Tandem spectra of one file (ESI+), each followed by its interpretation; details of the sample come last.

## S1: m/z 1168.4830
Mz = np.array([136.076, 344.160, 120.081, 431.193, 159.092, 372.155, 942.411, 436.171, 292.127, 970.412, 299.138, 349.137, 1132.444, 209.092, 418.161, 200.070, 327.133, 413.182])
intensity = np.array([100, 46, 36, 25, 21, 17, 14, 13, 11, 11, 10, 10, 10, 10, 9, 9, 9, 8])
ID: Fragments with one fitting formula: 159.092 C10H11N2+, 120.081 C8H10N+. Often a marker: 159.092 (tryptophan immonium), 120.081 (phenylalanine immonium); isomers are possible. Eluted at 5.6 min.

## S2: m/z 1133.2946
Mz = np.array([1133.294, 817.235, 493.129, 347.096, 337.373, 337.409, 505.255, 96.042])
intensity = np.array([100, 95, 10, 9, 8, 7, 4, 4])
ann = ["precursor", "", "C30H21O7+", "", "", "", "", ""]
ID: Tentatively COc1cc(C=CC(=O)OCC2OC(Oc3c(-c4ccc(OC5OC(CO)C(O)C(O)C5O)cc4)oc4cc(OC5OC(CO)C(OC6OC(CO)C(O)C(O)C6O)C(O)C5O)cc(O)c4c3=O)C(O)C(O)C2O)ccc1O or a related isomer (C49H58O29, [M+Na]+). Likely class: Flavonoids. This ion alone may not settle the call. Eluted at 4.3 min.

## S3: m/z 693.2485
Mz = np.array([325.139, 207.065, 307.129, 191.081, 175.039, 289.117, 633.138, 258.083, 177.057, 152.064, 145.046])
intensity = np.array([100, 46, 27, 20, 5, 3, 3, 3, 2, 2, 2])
ann = ["C15H21N2O6+", "C11H11O4+", "C15H19N2O5+", "C10H11N2O2+", "C10H7O3+", "", "", "", "", "", ""]
ID: Tentative composition C32H41N2O15+. Eluted at 4.5 min.

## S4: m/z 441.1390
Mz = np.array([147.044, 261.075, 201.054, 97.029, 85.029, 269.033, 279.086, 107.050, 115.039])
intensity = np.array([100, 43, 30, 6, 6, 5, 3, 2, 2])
ann = ["C9H7O2+", "C14H13O5+ (C6H12O6 lost)", "C12H9O3+", "C5H5O2+", "C4H5O2+", "", "", "", ""]
ID: Tentative composition C20H25O11+. Eluted at 4.0 min.

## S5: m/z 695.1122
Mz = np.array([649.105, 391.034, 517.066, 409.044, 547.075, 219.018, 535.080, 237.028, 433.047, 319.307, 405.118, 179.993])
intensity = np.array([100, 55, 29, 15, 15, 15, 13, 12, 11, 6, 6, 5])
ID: Precursor loses CH2O2 to 649.105. Candidate ion formulas, none certain: C30H28KN2O15+, score 0.16. Eluted at 4.5 min.

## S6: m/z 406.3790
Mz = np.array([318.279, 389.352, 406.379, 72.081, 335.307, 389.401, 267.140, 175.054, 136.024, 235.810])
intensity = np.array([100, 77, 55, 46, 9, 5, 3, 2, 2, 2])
ann = ["C21H36NO+ (C4H12N2 lost)", "C25H45N2O+ (NH3 lost)", "precursor", "C4H10N+", "C21H39N2O+ (C4H9N lost)", "", "", "", "", ""]
ID: Probably FA 18:3 amide of spermidine, C25H47N3O, as [M+H]+. Eluted at 5.9 min.

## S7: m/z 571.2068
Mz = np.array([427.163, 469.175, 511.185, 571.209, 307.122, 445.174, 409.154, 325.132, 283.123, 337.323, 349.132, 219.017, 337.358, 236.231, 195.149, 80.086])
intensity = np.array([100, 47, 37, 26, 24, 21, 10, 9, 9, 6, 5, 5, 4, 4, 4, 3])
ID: Precursor loses C2H4O2 to 511.185. Candidate ion formulas, none certain: C32H31N2O8+, score 0.17. Eluted at 4.7 min.

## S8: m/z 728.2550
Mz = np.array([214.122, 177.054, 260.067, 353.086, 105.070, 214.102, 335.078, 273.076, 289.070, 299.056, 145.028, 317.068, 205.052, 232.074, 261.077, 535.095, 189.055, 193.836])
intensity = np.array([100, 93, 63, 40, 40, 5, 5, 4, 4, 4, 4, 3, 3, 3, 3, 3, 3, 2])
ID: Fragments with one fitting formula: 105.070 C8H9+. Candidate ion formulas, none certain: C36H42NO15+, score 0.39. Eluted at 4.6 min.

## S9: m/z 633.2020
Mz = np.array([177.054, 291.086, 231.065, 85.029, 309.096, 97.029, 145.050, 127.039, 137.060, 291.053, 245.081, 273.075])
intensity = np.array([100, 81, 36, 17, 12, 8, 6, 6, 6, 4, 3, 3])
ann = ["C10H9O3+", "C15H15O6+", "C13H11O4+", "C4H5O2+", "C15H17O7+", "C5H5O2+", "C6H9O4+", "C6H7O3+", "C8H9O2+", "", "", ""]
ID: Tentative composition C27H37O17+. Eluted at 4.2 min.

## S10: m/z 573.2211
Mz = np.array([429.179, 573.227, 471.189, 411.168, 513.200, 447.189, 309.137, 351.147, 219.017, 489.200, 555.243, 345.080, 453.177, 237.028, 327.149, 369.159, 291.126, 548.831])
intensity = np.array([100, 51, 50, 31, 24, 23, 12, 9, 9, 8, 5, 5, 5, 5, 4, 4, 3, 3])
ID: Precursor loses C2H4O2 to 513.200, C6H10O5 to 411.168. Candidate ion formulas, none certain: C30H34N2NaO8+, score 0.14. Eluted at 4.5 min.

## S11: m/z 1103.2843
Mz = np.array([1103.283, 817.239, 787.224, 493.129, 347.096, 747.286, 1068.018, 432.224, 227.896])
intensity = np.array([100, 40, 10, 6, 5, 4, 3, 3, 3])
ann = ["precursor", "", "", "C30H21O7+", "", "", "", "", ""]
ID: Ion C48H56NaO28+, likely [M+Na]+ of C48H56O28; structure open. Eluted at 3.9 min.
Ranked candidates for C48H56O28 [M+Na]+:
  CC1OC(OCC2OC(Oc3c(-c4ccc(O)c(O)c4)oc4cc(OC5OC(CO)C(O)C(O)C5O)cc(O)c4c3=O)C(OC3OC(COC(=O)C=Cc4ccc(O)cc4)C(O)C(O)C3O)C(O)C2O)C(O)C(O)C1O, p=0.11
  O=C(C=Cc1ccc(OC2OC(CO)C(O)C(O)C2O)cc1)OCC1OC(Oc2c(-c3ccc(OC4OC(CO)C(O)C(O)C4O)cc3)oc3cc(OC4OC(CO)C(O)C(O)C4O)cc(O)c3c2=O)C(O)C(O)C1O, p=0.06
  CC1OC(Oc2cc(O)c3c(=O)c(O)c(-c4ccc(OC5OC(CO)C(OC6OC(CO)C(O)C(O)C6O)C(O)C5O)cc4)oc3c2)C(O)C(O)C1OC1OC(COC(=O)C=Cc2ccc(O)c(O)c2)C(O)C(O)C1O (in silico), p=0.05
  none of these, p=0.78

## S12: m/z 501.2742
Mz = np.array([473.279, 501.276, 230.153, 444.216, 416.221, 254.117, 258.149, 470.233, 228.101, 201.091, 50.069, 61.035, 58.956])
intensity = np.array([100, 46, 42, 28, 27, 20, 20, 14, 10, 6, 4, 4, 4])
ann = ["C30H37N2O3+ (CO lost)", "precursor", "C15H20NO+", "C28H30NO4+ (C3H7N lost)", "C27H30NO3+ (C4H7NO lost)", "C16H16NO2+", "C16H20NO2+", "C30H32NO4+ (CH5N lost)", "C14H14NO2+", "C13H13O2+", "", "", ""]
ID: Tentative composition C31H37N2O4+. Eluted at 6.0 min.

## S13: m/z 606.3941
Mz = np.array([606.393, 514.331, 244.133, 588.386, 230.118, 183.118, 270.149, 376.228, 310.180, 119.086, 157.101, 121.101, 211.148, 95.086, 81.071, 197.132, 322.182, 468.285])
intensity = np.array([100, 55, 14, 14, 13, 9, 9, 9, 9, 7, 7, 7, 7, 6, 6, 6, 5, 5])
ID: Candidate ion formulas, none certain: C41H52NO3+, score 0.51. Assuming C41H52NO3+: peaks explained: 588.386 C41H50NO2+, 514.331 C34H44NO3+, 376.228 C25H30NO2+, 322.182 C21H24NO2+, 310.180 C20H24NO2+, 270.149 C17H20NO2+, 244.133 C15H18NO2+, 230.118 C14H16NO2+, 211.148 C16H19+, 197.132 C15H17+, 183.118 C14H15+, 157.101 C12H13+, 121.101 C9H13+, 119.086 C9H11+, 95.086 C7H11+, 81.071 C6H9+. Eluted at 7.2 min.

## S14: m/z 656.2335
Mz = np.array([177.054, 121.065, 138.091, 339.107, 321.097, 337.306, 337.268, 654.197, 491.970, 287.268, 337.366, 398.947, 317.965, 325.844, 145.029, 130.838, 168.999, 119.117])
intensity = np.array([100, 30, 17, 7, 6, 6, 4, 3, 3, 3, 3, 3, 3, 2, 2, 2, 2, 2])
ann = ["C10H9O3+", "C8H9O+", "", "C16H19O8+", "C16H17O7+", "", "", "", "", "", "", "", "", "", "", "", "", ""]
ID: Tentative composition C33H38NO13+. Eluted at 4.3 min.

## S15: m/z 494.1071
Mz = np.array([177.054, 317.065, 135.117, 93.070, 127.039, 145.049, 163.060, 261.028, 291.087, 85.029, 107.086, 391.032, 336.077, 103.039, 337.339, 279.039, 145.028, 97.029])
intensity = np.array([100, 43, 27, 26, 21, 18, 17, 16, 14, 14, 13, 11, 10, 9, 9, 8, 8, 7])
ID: Fragments with one fitting formula: 135.117 C10H15+, 127.039 C6H7O3+, 107.086 C8H11+, 103.039 C4H7O3+, 97.029 C5H5O2+, 93.070 C7H9+, 85.029 C4H5O2+. Candidate ion formulas, none certain: C25H20NO10+, score 0.27. Eluted at 4.7 min.

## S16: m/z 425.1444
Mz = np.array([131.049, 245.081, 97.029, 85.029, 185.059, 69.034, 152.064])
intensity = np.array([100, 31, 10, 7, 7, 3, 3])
ann = ["C9H7O+", "C14H13O4+ (C6H12O6 lost)", "C5H5O2+", "C4H5O2+", "C12H9O2+", "", ""]
ID: Tentative composition C20H25O10+. Eluted at 4.9 min.

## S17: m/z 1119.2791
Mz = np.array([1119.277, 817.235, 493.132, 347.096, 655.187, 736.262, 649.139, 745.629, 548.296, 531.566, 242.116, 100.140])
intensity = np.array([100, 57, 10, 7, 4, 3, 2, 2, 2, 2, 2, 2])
ann = ["precursor", "", "", "C12H20NaO10+", "", "", "", "", "", "", "", ""]
ID: Ion C48H56NaO29+, likely [M+Na]+ of C48H56O29; structure open. Eluted at 3.7 min.
Ranked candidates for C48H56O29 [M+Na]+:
  CC1OC(OCC2OC(Oc3c(-c4ccc(O)c(O)c4)oc4cc(O)cc(O)c4c3=O)C(OC3OC(CO)C(O)C(O)C3OC3OC(COC(=O)C=Cc4ccc(O)c(O)c4)C(O)C(O)C3O)C(O)C2O)C(O)C(O)C1O, p=0.46
  O=C(C=Cc1ccc(O)cc1)OCC1OC(OC2C(OC3C(Oc4c(-c5ccc(O)c(O)c5)oc5cc(OC6OC(CO)C(O)C(O)C6O)cc(O)c5c4=O)OC(CO)C(O)C3O)OC(CO)C(O)C2O)C(O)C(O)C1O, p=0.11
  O=C(C=Cc1ccc(O)c(O)c1)OC1C(OC2C(Oc3c(-c4ccc(O)cc4)oc4cc(OC5OC(CO)C(OC6OC(CO)C(O)C(O)C6O)C(O)C5O)cc(O)c4c3=O)OC(CO)C(O)C2O)OC(CO)C(O)C1O, p=0.03
  none of these, p=0.40

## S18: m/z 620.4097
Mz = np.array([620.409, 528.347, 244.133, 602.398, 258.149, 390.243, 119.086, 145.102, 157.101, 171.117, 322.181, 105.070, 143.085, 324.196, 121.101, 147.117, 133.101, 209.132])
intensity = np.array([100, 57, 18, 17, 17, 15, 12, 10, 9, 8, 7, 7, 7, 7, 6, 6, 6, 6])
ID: Precursor loses H2O to 602.398. Candidate ion formulas, none certain: C42H54NO3+, score 0.83. Assuming C42H54NO3+: main product ions: 602.398 C42H52NO2+, 528.347 C35H46NO3+, 390.243 C26H32NO2+, 324.196 C21H26NO2+, 322.181 C21H24NO2+, 258.149 C16H20NO2+, 244.133 C15H18NO2+, 171.117 C13H15+, 157.101 C12H13+, 147.117 C11H15+, 145.102 C11H13+, 143.085 C11H11+, 133.101 C10H13+, 121.101 C9H13+, 119.086 C9H11+, 105.070 C8H9+. Eluted at 7.3 min.

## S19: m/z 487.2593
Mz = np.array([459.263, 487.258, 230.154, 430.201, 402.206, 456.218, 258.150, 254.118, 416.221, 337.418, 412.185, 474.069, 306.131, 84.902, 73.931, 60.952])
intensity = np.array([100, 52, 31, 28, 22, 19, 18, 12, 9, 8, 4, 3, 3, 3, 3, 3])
ann = ["C29H35N2O3+ (CO lost)", "precursor", "C15H20NO+", "C27H28NO4+ (C3H7N lost)", "C26H28NO3+ (C4H7NO lost)", "C29H30NO4+ (CH5N lost)", "C16H20NO2+", "C16H16NO2+", "C27H30NO3+ (C3H5NO lost)", "", "", "", "", "", "", ""]
ID: Tentative composition C30H35N2O4+. Eluted at 5.3 min.

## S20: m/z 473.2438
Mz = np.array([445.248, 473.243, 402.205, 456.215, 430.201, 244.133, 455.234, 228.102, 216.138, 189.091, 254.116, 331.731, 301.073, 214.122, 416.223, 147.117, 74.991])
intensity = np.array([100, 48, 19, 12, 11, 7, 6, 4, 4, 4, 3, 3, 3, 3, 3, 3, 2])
ann = ["C28H33N2O3+ (CO lost)", "precursor", "C26H28NO3+ (C3H5NO lost)", "C29H30NO4+ (NH3 lost)", "C27H28NO4+ (C2H5N lost)", "C15H18NO2+", "C29H31N2O3+ (H2O lost)", "", "", "", "", "", "", "", "", "", ""]
ID: Ion C29H33N2O4+, likely [M+H]+ of C29H32N2O4; structure open. Eluted at 5.2 min.

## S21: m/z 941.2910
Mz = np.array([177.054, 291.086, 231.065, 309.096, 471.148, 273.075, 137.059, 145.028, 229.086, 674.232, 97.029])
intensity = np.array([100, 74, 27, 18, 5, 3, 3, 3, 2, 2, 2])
ann = ["C10H9O3+", "C15H15O6+", "C13H11O4+", "C15H17O7+", "C21H27O12+", "", "", "", "", "", ""]
ID: Tentative composition C42H53O24+. Eluted at 4.4 min.

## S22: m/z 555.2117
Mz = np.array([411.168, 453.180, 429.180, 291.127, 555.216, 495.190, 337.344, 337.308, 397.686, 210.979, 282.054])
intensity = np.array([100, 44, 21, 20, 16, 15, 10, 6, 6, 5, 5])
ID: Precursor loses C2H4O2 to 495.190. Candidate ion formulas, none certain: C32H31N2O7+, score 0.10. Eluted at 5.2 min.

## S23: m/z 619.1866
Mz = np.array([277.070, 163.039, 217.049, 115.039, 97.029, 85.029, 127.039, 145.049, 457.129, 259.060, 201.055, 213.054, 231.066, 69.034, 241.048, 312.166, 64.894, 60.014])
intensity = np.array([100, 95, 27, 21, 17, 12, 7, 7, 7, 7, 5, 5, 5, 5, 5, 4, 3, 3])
ann = ["C14H13O6+", "C9H7O3+", "C12H9O4+", "C5H7O3+", "C5H5O2+", "C4H5O2+", "C6H7O3+", "C6H9O4+", "", "C14H11O5+", "C12H9O3+", "C13H9O3+", "C13H11O4+", "C4H5O+", "", "", "", ""]
ID: Tentative composition C26H35O17+. Eluted at 4.1 min.

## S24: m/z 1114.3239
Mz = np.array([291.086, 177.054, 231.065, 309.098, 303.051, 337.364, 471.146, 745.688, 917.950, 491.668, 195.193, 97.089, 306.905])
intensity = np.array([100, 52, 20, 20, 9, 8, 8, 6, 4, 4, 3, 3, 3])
ann = ["C15H15O6+", "C10H9O3+", "C13H11O4+", "C15H17O7+", "C15H11O7+", "", "C28H23O7+", "", "", "", "", "", ""]
ID: Tentative composition C48H60NO29+. Eluted at 3.7 min.
Ranked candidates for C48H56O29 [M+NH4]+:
  O=C(C=Cc1ccc(O)cc1)OCC1OC(OC2C(OC3C(Oc4c(-c5ccc(O)c(O)c5)oc5cc(OC6OC(CO)C(O)C(O)C6O)cc(O)c5c4=O)OC(CO)C(O)C3O)OC(CO)C(O)C2O)C(O)C(O)C1O, p=0.11
  none of these, p=0.89

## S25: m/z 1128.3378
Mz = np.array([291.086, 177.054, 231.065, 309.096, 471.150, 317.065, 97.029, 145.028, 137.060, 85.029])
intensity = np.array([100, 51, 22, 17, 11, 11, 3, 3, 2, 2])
ann = ["C15H15O6+", "C10H9O3+", "C13H11O4+", "C15H17O7+", "C21H27O12+", "C16H13O7+", "", "", "", ""]
ID: Tentatively COc1cc(C=CC(=O)OCC2OC(Oc3c(-c4ccc(OC5OC(CO)C(O)C(O)C5O)cc4)oc4cc(OC5OC(CO)C(OC6OC(CO)C(O)C(O)C6O)C(O)C5O)cc(O)c4c3=O)C(O)C(O)C2O)ccc1O or a related isomer (C49H58O29, [M+NH4]+). Eluted at 3.9 min.

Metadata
Source: Mesembryanthemum cordifolium
Mass spectrometer: Orbitrap Fusion
Setting: botanical garden, adult live plants
Material: flower
Data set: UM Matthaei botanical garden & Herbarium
